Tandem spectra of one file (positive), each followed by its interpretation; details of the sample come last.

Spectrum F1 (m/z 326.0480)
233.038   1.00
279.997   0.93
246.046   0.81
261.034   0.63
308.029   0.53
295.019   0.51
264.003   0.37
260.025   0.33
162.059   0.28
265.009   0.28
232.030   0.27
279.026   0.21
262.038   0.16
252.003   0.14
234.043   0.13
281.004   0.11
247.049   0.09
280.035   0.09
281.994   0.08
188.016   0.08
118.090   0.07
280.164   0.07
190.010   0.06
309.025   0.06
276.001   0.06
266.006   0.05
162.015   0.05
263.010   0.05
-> Reads as metal adduct ion. Retention time: 2.7 min.

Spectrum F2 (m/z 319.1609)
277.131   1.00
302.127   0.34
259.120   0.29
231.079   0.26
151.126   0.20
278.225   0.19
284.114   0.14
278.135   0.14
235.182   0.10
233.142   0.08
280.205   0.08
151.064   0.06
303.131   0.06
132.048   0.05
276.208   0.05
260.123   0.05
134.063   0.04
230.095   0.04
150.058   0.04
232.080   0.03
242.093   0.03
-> Reads as metal adduct ion. Retention time: 2.8 min.

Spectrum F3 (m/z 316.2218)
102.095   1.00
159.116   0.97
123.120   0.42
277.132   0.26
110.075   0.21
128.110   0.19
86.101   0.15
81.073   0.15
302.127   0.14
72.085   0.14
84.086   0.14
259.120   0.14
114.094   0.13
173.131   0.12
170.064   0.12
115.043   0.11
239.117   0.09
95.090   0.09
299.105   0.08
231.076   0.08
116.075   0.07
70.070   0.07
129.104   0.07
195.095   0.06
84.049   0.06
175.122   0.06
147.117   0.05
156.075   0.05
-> Tentative composition C15H30N3O4+. This scan alone may not settle the call. Some main peaks are unassigned, so the spectrum may be mixed. Retention time: 2.9 min.

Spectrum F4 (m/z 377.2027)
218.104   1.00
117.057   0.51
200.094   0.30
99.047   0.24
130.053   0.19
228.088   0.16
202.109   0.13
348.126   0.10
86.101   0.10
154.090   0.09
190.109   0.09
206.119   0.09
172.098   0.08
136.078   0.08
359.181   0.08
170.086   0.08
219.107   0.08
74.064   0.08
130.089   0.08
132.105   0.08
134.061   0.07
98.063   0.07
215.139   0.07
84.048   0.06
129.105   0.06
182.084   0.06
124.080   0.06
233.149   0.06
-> Small ions: 130.089 C6H12NO2+. Retention time: 3.0 min.

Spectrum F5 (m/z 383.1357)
146.063   1.00 C6H12NOS+
192.068   0.52 C10H10NO3+
147.067   0.11
193.071   0.06
174.057   0.06 C10H8NO2+
-> Tentative composition C14H27N2O6S2+. Class: Carboxylic acids and derivatives. Retention time: 3.1 min.

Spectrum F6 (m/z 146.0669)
128.053   1.00 C6H10NS+ (H2O lost)
129.050   0.32
91.058   0.16 C4H11S+ (C2HNO lost)
105.048   0.10
117.060   0.09
118.068   0.06 C5H12NS+ (CO lost)
130.046   0.05
101.043   0.03
95.053   0.03
-> Ion C6H12NOS+, likely [M+H]+ of C6H11NOS; structure open. Retention time: 3.1 min.

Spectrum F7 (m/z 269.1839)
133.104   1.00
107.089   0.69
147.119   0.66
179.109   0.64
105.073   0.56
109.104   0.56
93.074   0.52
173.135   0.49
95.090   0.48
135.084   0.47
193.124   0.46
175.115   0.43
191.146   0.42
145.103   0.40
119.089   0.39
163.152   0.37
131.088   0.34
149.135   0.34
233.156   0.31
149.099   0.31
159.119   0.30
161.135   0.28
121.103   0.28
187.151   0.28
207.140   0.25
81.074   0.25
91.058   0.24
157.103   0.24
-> Not annotated. Retention time: 3.1 min.

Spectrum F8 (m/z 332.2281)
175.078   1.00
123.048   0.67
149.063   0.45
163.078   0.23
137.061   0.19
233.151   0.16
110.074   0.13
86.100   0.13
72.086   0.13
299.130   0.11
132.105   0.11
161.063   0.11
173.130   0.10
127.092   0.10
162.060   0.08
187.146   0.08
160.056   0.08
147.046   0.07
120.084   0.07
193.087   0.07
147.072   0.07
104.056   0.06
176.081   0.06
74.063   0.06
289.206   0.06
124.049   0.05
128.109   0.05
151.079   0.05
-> Small ions: 128.109 C7H14NO+. Formula candidates: C17H34NO3S+ 0.17. Retention time: 3.1 min.

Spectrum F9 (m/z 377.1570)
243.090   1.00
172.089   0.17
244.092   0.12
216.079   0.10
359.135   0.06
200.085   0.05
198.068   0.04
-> Formula candidates: C15H25N2O9+ 0.16. Retention time: 3.2 min.

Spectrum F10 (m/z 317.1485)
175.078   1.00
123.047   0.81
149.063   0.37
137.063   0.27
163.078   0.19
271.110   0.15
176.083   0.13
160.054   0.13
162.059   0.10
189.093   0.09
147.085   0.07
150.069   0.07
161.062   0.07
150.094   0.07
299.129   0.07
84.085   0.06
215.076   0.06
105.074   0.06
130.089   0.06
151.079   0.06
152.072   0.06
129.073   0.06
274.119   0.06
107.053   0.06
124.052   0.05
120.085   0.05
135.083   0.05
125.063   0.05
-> Tentative composition C15H22N2NaO4+. Another ion of the same compound would help confirm this. Some main peaks are unassigned, so the spectrum may be mixed. Retention time: 3.2 min.

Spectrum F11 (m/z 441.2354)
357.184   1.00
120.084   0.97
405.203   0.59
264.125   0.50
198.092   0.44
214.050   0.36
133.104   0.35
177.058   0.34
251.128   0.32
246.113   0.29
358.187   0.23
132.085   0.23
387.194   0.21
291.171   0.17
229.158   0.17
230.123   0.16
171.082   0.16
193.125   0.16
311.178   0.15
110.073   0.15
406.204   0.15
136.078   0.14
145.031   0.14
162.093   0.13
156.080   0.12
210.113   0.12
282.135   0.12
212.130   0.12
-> Small ions: 136.078 C8H10NO+. Retention time: 3.2 min.

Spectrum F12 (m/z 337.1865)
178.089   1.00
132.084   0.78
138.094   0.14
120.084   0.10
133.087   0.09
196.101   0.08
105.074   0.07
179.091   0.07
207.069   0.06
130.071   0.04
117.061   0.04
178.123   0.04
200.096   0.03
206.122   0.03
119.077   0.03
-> Tentative composition C16H25N4O4+. This scan alone may not settle the call. Some main peaks are unassigned, so the spectrum may be mixed. Retention time: 3.3 min.

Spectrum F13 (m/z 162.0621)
116.053   1.00 C5H10NS+ (CH2O2 lost)
144.047   0.45
89.043   0.36 C4H9S+ (C2H3NO2 lost)
120.047   0.12 C4H10NOS+ (C2H2O lost)
134.063   0.10 C5H12NOS+ (CO lost)
117.057   0.08
105.049   0.03
95.053   0.03
129.046   0.03
-> Ion C6H12NO2S+, likely [M+H]+ of C6H11NO2S; structure open. Retention time: 3.4 min.

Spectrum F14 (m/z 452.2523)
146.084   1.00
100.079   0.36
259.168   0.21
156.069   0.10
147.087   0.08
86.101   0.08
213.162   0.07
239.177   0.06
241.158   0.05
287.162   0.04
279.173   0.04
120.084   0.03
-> Tentative composition C20H38NO10+. This spectrum alone may not be enough to confirm it. Some main peaks are unassigned, so the spectrum may be mixed. Retention time: 3.6 min.

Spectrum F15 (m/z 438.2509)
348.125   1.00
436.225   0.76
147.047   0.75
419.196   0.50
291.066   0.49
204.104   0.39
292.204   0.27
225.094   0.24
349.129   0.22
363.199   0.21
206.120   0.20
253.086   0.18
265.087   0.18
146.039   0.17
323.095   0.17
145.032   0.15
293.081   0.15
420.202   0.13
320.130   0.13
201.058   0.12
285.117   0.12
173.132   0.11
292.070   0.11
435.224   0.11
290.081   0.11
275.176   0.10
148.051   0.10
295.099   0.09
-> No annotation. Retention time: 3.6 min.

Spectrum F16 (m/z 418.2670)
259.168   1.00 C12H23N2O4+
100.079   0.58
137.062   0.35 C8H9O2+
158.121   0.23
250.148   0.23
220.136   0.22 C13H18NO2+
213.162   0.21 C11H21N2O2+
215.141   0.18 C10H19N2O3+
86.101   0.18
132.106   0.18
241.157   0.15 C12H21N2O3+
260.173   0.15
267.174   0.15 C14H23N2O3+
180.104   0.15 C10H14NO2+
159.098   0.14
237.161   0.13 C13H21N2O2+
107.053   0.11
138.066   0.10
116.076   0.09
195.144   0.09
169.134   0.09 C9H17N2O+
131.089   0.08
251.146   0.08
221.139   0.08
127.091   0.08
112.117   0.08
84.084   0.07
101.079   0.07
-> Tentative composition C18H36N5O6+. This spectrum alone may not be enough to confirm it. Retention time: 3.9 min.

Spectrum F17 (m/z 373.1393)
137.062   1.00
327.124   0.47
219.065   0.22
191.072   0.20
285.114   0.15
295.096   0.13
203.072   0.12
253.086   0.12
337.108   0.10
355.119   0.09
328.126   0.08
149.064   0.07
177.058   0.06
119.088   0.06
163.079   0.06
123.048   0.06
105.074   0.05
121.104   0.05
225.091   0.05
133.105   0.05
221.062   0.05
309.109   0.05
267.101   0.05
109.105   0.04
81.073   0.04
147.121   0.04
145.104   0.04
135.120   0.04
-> Probably not a sample metabolite as such: calcium adduct ion, CaC12H29O10+. Retention time: 4.1 min.

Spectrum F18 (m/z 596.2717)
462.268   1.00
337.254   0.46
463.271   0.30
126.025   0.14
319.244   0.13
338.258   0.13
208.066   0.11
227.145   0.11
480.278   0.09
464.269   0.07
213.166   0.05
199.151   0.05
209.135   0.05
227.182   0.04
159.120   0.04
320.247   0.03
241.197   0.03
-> Formula candidates: C33H42NO7S+ 0.12. Retention time: 4.1 min.

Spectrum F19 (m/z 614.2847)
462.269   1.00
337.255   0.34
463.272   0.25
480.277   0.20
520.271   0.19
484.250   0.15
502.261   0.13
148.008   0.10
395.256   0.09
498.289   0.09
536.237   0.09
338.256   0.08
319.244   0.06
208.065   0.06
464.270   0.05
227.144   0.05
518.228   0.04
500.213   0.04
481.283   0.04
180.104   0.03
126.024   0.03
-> Tentative composition C26H49N2O10S2+. The selected precursor is its M+1 isotope peak. Retention time: 4.2 min.

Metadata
Organism: Mus musculus
Acquired on: impact
Study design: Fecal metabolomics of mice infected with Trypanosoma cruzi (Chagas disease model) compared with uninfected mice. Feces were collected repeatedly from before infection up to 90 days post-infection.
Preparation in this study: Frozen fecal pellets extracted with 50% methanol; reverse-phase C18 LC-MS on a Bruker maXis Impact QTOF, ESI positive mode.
Sample metadata: method: LC-MS C18 positive ESI, maXis Impact; infection phase: post; time: day 49 post-infection; treatment: Trypanosoma cruzi infection (CL+Luc); material: feces; extract: 50% methanol; latitude and longitude as deposited: 32.84 N, 117.26 W; health: Chagas disease (infected)
